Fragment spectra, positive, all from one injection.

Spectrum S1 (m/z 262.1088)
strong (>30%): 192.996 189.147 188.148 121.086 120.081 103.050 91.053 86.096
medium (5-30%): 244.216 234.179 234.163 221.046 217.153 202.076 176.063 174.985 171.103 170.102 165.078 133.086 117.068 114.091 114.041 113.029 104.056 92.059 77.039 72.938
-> Fragments with one fitting formula: 121.086 C5H13O3+, 120.081 C8H10N+, 86.096 C5H12N+, 77.039 C6H5+. Possible markers: 120.081 (phenylalanine immonium), 86.096 (leucine or isoleucine immonium). No confident formula. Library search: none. tR 15.7 min.

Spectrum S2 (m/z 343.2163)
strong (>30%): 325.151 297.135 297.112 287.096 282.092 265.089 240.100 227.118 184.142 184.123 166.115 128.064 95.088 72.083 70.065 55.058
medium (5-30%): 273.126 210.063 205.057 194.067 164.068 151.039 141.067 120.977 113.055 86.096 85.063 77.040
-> Fragments with one fitting formula: 86.096 C5H12N+, 77.040 C6H5+, 70.065 C4H8N+. Possible markers: 86.096 (leucine or isoleucine immonium), 70.065 (proline immonium). No confident formula. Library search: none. tR 15.9 min.

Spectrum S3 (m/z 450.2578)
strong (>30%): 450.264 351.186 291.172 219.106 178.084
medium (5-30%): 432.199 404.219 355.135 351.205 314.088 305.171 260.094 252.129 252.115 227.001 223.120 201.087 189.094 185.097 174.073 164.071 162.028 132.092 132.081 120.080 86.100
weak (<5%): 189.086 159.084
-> Neutral losses: C2H6O to 404.219. Fragments with one fitting formula: 132.081 C9H10N+. No confident formula. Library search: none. tR 15.8 min.

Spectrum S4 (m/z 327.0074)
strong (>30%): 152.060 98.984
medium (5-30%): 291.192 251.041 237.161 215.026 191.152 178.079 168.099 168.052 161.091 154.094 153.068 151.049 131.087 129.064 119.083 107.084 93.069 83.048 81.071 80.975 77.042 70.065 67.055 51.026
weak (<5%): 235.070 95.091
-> Fragments with one fitting formula: 81.071 C6H9+, 70.065 C4H8N+, 67.055 C5H7+. No confident formula. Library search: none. tR 15.6 min.

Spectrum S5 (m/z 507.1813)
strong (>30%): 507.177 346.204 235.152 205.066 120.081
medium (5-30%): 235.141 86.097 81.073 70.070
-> Fragments with one fitting formula: 120.081 C8H10N+, 86.097 C5H12N+. Possible markers: 120.081 (phenylalanine immonium), 86.097 (leucine or isoleucine immonium). No confident formula. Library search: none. tR 15.7 min.

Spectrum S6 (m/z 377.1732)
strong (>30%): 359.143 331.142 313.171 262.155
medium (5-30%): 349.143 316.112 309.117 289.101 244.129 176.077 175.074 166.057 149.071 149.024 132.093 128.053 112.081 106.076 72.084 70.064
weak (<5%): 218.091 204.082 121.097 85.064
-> Neutral losses: C2H4 to 349.143. Fragments with one fitting formula: 70.064 C4H8N+. No confident formula. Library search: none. tR 15.8 min.

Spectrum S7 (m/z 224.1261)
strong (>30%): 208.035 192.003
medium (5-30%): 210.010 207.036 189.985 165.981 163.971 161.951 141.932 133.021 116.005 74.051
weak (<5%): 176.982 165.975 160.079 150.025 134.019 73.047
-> Ion formula C10H19NNaO3+; adduct and structure open. This ion alone may not settle the call. Much of the strong signal is not assigned to this ion. tR 15.8 min.

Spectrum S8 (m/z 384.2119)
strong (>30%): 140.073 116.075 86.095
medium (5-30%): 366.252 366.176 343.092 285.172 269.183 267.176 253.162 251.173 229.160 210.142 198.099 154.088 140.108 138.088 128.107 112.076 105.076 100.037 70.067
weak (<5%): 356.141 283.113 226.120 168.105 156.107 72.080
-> Fragments with one fitting formula: 140.108 C8H14NO+, 86.095 C5H12N+. Possible markers: 86.095 (leucine or isoleucine immonium). No confident formula. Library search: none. tR 15.8 min.

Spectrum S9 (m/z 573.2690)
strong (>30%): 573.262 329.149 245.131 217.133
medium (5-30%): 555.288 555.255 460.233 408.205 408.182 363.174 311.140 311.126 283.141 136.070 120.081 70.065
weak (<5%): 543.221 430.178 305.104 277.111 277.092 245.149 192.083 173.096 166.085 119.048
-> Fragments with one fitting formula: 120.081 C8H10N+, 70.065 C4H8N+. Possible markers: 70.065 (proline immonium). No confident formula. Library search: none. tR 15.6 min.

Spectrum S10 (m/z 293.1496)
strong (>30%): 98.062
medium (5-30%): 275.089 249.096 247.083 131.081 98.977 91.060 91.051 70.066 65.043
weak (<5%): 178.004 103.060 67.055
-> Tentative composition C15H21N2O4+. tR 15.8 min.

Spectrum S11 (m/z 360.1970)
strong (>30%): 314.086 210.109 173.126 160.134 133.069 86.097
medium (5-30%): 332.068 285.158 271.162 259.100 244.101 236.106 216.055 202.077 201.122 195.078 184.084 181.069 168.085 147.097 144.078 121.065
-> Fragments with one fitting formula: 160.134 C8H18NO2+, 86.097 C5H12N+. Possible markers: 86.097 (leucine or isoleucine immonium). No confident formula. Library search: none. tR 15.6 min.

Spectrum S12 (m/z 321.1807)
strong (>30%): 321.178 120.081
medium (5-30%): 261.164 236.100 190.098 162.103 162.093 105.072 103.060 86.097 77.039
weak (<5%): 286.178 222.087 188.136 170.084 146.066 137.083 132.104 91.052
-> Likely formula C17H24N2O4 ([M+H]+, ion C17H25N2O4+). This scan alone may not settle the call. tR 15.7 min.
Peak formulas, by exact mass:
- 77.039 C6H5+
- 86.097 C5H12N+
- 120.081 C8H10N+
- 321.178 precursor
Ranked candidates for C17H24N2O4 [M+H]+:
- CC(=O)NC(CC(C)C)C(=O)NC(Cc1ccccc1)C(=O)O 0.16
- CCC(C)C(NC(C)=O)C(=O)NC(Cc1ccccc1)C(=O)O (in silico) 0.13
- other 0.71

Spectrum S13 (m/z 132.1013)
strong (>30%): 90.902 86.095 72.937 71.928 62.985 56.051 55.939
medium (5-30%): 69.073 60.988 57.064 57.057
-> Ion formula C6H14NO2+; adduct and structure open. Much of the strong signal is not assigned to this ion. tR 15.8 min.

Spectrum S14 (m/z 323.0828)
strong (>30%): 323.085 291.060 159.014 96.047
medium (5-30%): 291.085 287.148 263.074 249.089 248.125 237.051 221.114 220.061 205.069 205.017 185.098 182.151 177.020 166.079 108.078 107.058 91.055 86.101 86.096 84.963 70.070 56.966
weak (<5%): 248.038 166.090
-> Fragments with one fitting formula: 91.055 C7H7+, 86.096 C5H12N+. Possible markers: 86.096 (leucine or isoleucine immonium). No confident formula. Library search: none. tR 15.8 min.

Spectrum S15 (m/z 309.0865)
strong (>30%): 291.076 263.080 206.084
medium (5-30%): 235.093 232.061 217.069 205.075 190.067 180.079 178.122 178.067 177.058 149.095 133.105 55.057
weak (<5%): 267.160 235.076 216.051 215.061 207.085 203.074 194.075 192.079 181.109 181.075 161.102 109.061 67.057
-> Likely formula C17H12N2O4 ([M+H]+, ion C17H13N2O4+). tR 15.8 min.
Peak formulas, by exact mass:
- 190.067 C14H8N+ loss of C3H5NO4
- 205.075 C14H9N2+ loss of C3H4O4
- 232.061 C12H10NO4+ loss of C5H3N
- 263.080 C16H11N2O2+ loss of CH2O2
- 291.076 C17H11N2O3+ loss of H2O
Ranked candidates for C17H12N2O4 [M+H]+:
- Flazin, O=C(O)c1cc2c([nH]c3ccccc32)c(-c2ccc(CO)o2)n1 0.40
- Chaetominedione, O=c1[nH]c(O)c2cc3ccccc3nc2c1-c1ccc(CO)o1 0.20
- O=C(O)CN1C(=O)c2ccccc2N2C(=O)c3ccccc3C12 0.08
- O=C1OCC2=C1C(c1ccccn1)c1cc3c(cc1N2)OCO3 0.03
- other 0.29

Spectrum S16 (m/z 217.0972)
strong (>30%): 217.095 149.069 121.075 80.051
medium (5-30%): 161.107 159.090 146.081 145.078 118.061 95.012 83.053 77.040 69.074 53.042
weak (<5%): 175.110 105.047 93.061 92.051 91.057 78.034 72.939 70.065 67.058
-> Fragments with one fitting formula: 78.034 C5H4N+, 77.040 C6H5+. No confident formula. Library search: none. tR 15.8 min.

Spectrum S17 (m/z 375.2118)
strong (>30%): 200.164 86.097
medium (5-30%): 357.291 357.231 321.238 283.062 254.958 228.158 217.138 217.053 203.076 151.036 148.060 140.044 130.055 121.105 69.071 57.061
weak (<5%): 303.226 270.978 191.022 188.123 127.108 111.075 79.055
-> Tentative composition C17H31N2O7+. tR 15.8 min.
Peak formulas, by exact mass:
- 69.071 C5H9+
- 79.055 C6H7+
- 86.097 C5H12N+
- 148.060 C5H10NO4+
- 151.036 C3H7N2O5+
- 200.164 C11H22NO2+ loss of C6H9NO5
- 228.158 C12H22NO3+ loss of C5H9NO4
- 303.226 C15H31N2O4+ loss of C2O3

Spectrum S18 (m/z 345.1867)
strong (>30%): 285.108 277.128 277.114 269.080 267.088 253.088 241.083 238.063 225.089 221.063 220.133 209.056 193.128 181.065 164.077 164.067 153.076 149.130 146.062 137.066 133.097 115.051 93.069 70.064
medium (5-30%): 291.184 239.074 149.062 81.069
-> Fragments with one fitting formula: 133.097 C5H13N2O2+, 70.064 C4H8N+. Possible markers: 70.064 (proline immonium). No confident formula. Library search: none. tR 15.9 min.

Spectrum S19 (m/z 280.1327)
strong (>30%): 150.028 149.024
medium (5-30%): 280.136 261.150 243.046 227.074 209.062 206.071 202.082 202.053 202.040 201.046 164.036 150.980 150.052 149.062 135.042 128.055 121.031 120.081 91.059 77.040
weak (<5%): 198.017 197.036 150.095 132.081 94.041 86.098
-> Fragments with one fitting formula: 120.081 C8H10N+, 77.040 C6H5+. No confident formula. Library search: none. tR 15.7 min.

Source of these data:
Source given for the study: vinegar
Acquired on: Agilent 5977B,  TripleTOF5600
Sample: material: commercial vinegar
Project: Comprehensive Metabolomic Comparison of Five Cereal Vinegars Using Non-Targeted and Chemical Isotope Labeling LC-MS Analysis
Keywords: GC-MS, LC-MS
